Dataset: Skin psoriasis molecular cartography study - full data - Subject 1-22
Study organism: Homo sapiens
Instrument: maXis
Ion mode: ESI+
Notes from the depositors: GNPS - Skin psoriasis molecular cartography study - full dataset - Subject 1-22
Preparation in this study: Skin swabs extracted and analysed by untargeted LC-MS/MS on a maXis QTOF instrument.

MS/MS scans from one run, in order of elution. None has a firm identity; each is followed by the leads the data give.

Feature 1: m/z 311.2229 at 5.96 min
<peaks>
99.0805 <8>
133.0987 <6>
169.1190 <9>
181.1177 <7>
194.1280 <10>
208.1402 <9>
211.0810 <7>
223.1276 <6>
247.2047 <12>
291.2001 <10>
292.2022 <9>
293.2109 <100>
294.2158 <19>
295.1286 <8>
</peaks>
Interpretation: C18H31O4+; most likely C18H30O4 as [M+H]+. No structure assigned. Confidence 0.77.
Peak formulas, by exact mass: 99.0805 C6H11O+ | 247.2047 C17H27O+ (loss of CH2O2 + H2O) | 293.2109 C18H29O3+ (loss of H2O)

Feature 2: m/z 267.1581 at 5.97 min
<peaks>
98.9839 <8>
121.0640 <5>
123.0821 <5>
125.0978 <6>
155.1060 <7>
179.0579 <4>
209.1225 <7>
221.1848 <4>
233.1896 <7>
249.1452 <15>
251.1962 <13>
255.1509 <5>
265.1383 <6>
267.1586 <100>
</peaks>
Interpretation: C15H23O4+; most likely C15H22O4 as [M+H]+. No structure assigned.

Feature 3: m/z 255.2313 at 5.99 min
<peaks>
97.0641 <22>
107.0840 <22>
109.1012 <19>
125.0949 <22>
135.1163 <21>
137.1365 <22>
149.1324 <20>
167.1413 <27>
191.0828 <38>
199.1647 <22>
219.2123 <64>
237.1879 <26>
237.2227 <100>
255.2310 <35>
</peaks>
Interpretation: The ion is C16H31O2+.

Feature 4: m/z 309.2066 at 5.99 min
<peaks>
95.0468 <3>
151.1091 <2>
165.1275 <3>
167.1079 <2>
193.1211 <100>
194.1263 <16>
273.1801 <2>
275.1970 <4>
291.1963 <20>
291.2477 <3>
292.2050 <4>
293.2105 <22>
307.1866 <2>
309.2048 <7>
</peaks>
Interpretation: C18H29O4+; most likely C18H28O4 as [M+H]+. No structure assigned. This scan alone may not settle the call. Confidence 0.74.
Peak formulas, by exact mass: 193.1211 C12H17O2+ | 291.1963 C18H27O3+ (loss of H2O) | 309.2048 C18H29O4+ (precursor)

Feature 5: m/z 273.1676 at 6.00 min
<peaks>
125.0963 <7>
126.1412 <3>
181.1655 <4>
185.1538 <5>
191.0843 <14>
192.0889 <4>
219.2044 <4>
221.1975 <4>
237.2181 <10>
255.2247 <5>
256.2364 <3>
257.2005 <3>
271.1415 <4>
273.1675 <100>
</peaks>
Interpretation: Not annotated.

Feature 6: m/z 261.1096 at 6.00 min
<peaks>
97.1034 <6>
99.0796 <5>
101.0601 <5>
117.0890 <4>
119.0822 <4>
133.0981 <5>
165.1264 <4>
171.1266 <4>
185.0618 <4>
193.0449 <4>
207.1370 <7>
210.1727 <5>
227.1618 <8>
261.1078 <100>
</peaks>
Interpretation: Best ion formula, uncertain: C13H18NaO4+. Another ion of the same compound would help confirm this.

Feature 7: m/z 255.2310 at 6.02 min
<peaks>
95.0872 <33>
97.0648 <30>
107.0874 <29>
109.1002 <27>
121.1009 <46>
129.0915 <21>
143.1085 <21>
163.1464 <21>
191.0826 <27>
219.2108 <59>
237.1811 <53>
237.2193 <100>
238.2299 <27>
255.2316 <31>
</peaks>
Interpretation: The ion is C16H31O2+. Some main peaks are unassigned, so the spectrum may be mixed.

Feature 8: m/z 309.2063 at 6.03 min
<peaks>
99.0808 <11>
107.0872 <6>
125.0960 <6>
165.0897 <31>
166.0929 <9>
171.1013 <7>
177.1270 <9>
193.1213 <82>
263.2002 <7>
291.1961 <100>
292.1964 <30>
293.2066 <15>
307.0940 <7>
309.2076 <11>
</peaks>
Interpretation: Tentatively the lipid FA 18:4;O2 (C18H28O4, [M+H]+). Confidence 0.57.
Peak formulas, by exact mass: 99.0808 C6H11O+ | 125.0960 C8H13O+ | 165.0897 C10H13O2+ | 171.1013 C9H15O3+ | 177.1270 C12H17O+ | 193.1213 C12H17O2+ | 263.2002 C17H27O2+ (loss of CH2O2) | 291.1961 C18H27O3+ (loss of H2O) | 309.2076 C18H29O4+ (precursor)

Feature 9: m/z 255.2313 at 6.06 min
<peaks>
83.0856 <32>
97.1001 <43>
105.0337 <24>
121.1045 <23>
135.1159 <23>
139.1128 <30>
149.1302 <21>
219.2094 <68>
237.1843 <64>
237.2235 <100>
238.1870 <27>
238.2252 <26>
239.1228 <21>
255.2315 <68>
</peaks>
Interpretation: The ion is C16H31O2+.

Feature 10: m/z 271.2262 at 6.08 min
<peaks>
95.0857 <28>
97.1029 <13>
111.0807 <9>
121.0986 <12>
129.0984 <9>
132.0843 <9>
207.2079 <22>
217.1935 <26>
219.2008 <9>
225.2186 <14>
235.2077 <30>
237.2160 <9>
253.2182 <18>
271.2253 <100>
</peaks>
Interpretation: The ion is C16H31O3+.

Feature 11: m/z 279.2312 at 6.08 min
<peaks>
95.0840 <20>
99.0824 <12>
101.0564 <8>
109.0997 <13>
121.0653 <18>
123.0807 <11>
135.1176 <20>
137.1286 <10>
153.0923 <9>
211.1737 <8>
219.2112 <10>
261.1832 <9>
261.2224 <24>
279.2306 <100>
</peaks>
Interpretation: The ion is C18H31O2+.

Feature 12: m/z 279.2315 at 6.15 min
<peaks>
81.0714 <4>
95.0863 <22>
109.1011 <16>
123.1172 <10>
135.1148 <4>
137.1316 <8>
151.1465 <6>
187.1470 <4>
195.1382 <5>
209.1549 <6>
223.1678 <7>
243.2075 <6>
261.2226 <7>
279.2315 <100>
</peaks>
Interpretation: Probably FA 18:3, C18H30O2, as [M+H]+. Confidence 0.80.
Peak formulas, by exact mass: 95.0863 C7H11+ | 109.1011 C8H13+ | 123.1172 C9H15+ | 137.1316 C10H17+ | 195.1382 C12H19O2+ (loss of C6H12) | 223.1678 C14H23O2+ (loss of C4H8) | 261.2226 C18H29O+ (loss of H2O) | 279.2315 C18H31O2+ (precursor)

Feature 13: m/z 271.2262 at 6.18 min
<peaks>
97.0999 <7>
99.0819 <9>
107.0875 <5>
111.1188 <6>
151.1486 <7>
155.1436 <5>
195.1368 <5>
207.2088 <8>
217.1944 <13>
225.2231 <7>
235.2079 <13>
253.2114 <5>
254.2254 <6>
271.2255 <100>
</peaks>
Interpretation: The ion is C16H31O3+.

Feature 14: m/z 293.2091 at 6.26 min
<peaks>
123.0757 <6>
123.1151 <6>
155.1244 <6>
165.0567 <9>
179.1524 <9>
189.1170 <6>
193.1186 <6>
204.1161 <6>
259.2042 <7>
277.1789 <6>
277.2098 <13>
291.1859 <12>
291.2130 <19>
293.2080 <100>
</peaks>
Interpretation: Best ion formula, uncertain: C16H30NaO3+. Another ion of the same compound would help confirm this.

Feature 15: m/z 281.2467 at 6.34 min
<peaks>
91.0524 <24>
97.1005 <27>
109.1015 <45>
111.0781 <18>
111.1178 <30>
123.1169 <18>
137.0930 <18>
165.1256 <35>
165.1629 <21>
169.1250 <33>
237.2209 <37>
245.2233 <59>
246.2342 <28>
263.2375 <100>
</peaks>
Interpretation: The ion is C18H33O2+. This scan alone may not settle the call.

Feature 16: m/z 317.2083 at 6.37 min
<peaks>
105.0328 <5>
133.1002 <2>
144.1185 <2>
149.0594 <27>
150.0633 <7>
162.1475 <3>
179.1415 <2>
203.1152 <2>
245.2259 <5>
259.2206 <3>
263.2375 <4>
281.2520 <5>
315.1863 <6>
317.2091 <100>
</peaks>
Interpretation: Best ion formula, uncertain: C20H29O3+. This scan alone may not settle the call. Confidence 0.81.
Peak formulas, by exact mass: 105.0328 C7H5O+ | 133.1002 C10H13+ | 149.0594 C9H9O2+ | 179.1415 C12H19O+ | 245.2259 C18H29+ (loss of C2O3) | 317.2091 C20H29O3+ (precursor)

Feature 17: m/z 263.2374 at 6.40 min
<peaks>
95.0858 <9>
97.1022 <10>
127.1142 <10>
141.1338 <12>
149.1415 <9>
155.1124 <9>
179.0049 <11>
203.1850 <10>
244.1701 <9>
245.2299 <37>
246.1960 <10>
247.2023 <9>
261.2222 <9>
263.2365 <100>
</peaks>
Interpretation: Best ion formula, uncertain: C18H31O+.

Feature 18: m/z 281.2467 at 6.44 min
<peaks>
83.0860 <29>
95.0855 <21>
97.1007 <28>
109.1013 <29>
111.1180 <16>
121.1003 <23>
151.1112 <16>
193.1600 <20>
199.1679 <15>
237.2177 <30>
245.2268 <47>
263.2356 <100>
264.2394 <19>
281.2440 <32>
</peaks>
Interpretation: Probably FA 18:2, C18H32O2, as [M+H]+. Confidence 0.80.
Peak formulas, by exact mass: 83.0860 C6H11+ | 95.0855 C7H11+ | 97.1007 C7H13+ | 109.1013 C8H13+ | 121.1003 C9H13+ | 151.1112 C10H15O+ | 199.1679 C12H23O2+ (loss of C6H10) | 245.2268 C18H29+ (loss of 2 H2O) | 263.2356 C18H31O+ (loss of H2O) | 281.2440 C18H33O2+ (precursor)

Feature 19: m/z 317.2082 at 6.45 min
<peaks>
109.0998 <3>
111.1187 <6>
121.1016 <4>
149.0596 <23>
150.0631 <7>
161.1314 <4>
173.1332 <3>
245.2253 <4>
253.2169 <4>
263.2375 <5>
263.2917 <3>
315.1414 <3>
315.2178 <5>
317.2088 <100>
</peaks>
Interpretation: Best ion formula, uncertain: C20H29O3+. This scan alone may not settle the call.

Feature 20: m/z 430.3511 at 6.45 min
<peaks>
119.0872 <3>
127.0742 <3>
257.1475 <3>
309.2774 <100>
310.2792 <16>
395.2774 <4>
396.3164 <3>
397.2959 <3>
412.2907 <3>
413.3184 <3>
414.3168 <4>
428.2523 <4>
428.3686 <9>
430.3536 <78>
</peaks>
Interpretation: Ranked ion formulas (unconfirmed): C24H48NO5+ 0.31.

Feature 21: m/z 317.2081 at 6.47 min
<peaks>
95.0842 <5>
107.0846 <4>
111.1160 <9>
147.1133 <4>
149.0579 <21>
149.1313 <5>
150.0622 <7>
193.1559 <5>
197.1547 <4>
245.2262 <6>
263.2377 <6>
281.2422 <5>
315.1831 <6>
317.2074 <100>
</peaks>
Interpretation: Best ion formula, uncertain: C18H30NaO3+. Confidence 0.69.
Peak formulas, by exact mass: 95.0842 C7H11+ | 107.0846 C8H11+ | 111.1160 C8H15+ | 149.0579 C7H10NaO2+ | 149.1313 C11H17+ | 193.1559 C11H22NaO+ | 317.2074 C18H30NaO3+ (precursor)

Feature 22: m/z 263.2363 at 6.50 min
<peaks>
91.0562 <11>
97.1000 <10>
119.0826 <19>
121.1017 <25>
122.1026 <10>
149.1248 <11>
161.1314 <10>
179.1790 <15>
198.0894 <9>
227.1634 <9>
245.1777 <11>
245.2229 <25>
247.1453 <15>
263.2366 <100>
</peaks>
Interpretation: Best ion formula, uncertain: C18H31O+.

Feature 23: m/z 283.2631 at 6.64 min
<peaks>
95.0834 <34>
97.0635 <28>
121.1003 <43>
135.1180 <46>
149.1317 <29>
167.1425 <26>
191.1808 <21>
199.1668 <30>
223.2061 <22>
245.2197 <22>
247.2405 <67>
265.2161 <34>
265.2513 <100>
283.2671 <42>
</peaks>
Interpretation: The ion is C18H35O2+.

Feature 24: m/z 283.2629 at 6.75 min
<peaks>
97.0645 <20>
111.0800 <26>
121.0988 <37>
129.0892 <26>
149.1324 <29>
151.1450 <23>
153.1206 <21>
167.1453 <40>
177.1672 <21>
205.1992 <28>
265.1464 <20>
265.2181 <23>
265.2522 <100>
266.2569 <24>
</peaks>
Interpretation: The ion is C18H35O2+. Some main peaks are unassigned, so the spectrum may be mixed.

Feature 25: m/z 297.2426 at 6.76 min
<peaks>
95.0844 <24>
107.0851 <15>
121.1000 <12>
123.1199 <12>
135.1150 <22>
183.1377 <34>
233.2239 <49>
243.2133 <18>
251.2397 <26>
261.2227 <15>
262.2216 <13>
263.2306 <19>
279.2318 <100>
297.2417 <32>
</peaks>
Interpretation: C18H33O3+; most likely C18H32O3 as [M+H]+. No structure assigned.

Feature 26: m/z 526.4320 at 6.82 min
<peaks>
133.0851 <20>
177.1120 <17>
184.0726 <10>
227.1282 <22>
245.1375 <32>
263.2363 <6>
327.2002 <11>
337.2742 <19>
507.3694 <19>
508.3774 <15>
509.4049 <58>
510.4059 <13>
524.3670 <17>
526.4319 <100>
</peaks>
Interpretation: C27H60NO8+; most likely C27H56O8 as [M+NH4]+. No structure assigned. Likely class: Organooxygen compounds. Confidence 0.89.
Chance of each structure for C27H56O8 [M+NH4]+: CCCCCCCCCCCCCOCCOCCOCCOCCOCCOCCOCCO: 10% | CC(C)CCCCCCCCCCOCCOCCOCCOCCOCCOCCOCCO: 6% | not listed: 84%
Peak formulas, by exact mass: 184.0726 C9H12O4+• | 227.1282 C12H19O4+ | 245.1375 C12H21O5+ | 263.2363 C18H31O+ | 327.2002 C14H31O8+ | 509.4049 C27H57O8+ (loss of NH3) | 526.4319 C27H60NO8+ (precursor)

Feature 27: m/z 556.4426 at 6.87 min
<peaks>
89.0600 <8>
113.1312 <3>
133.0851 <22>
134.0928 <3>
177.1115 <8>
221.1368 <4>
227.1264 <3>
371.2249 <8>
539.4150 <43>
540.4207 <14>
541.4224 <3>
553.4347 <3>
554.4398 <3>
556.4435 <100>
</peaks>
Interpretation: [M+NH4]+ of C28H58O9; a weak lead is Octaethylene glycol monododecyl ether, CCCCCCCCCCCCOCCOCCOCCOCCOCCOCCOCCOCCO or something close to it. Confidence 0.60.
Chance of each structure for C28H58O9 [M+NH4]+: Octaethylene glycol monododecyl ether, CCCCCCCCCCCCOCCOCCOCCOCCOCCOCCOCCOCCO: 60% | not listed: 40%
Peak formulas, by exact mass: 89.0600 C4H9O2+ | 113.1312 C8H17+ | 133.0851 C6H13O3+ | 177.1115 C8H17O4+ | 221.1368 C10H21O5+ | 227.1264 C12H19O4+ | 371.2249 C16H35O9+ | 539.4150 C28H59O9+ (loss of NH3) | 556.4435 C28H62NO9+ (precursor)

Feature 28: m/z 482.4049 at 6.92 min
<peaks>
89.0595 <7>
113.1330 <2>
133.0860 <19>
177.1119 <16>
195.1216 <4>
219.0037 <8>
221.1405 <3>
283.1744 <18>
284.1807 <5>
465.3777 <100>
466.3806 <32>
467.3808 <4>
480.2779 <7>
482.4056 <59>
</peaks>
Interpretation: C25H56NO7+; most likely C25H52O7 as [M+NH4]+. No structure assigned. Likely class: Organooxygen compounds. Confidence 0.88.
Chance of each structure for C25H52O7 [M+NH4]+: CCCCCCCCCCCCCOCCOCCOCCOCCOCCOCCO: 33% | CC(C)CCCCCCCCCCOCCOCCOCCOCCOCCOCCO: 15% | not listed: 52%
Peak formulas, by exact mass: 195.1216 C8H19O5+ | 283.1744 C12H27O7+ | 465.3777 C25H53O7+ (loss of NH3) | 482.4056 C25H56NO7+ (precursor)

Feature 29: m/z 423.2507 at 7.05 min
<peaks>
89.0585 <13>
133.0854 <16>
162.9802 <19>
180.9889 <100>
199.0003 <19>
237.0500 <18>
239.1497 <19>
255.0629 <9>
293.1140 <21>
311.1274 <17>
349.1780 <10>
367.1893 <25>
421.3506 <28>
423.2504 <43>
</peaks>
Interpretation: [M+H]+ of C20H39O7P, probably dibutyl 2-dibutoxyphosphorylbutanedioate, CCCCOC(=O)CC(C(=O)OCCCC)P(=O)(OCCCC)OCCCC. Confidence 0.74.
Chance of each structure for C20H39O7P [M+H]+: dibutyl 2-dibutoxyphosphorylbutanedioate, CCCCOC(=O)CC(C(=O)OCCCC)P(=O)(OCCCC)OCCCC: 74% | not listed: 26%
Peak formulas, by exact mass: 89.0585 C4H9O2+ | 133.0854 C6H13O3+ | 180.9889 C4H6O6P+ | 199.0003 C4H8O7P+ | 237.0500 C8H14O6P+ | 255.0629 C8H16O7P+ | 293.1140 C12H22O6P+ | 349.1780 C16H30O6P+ (loss of C4H10O) | 367.1893 C16H32O7P+ (loss of C4H8) | 423.2504 C20H40O7P+ (precursor)
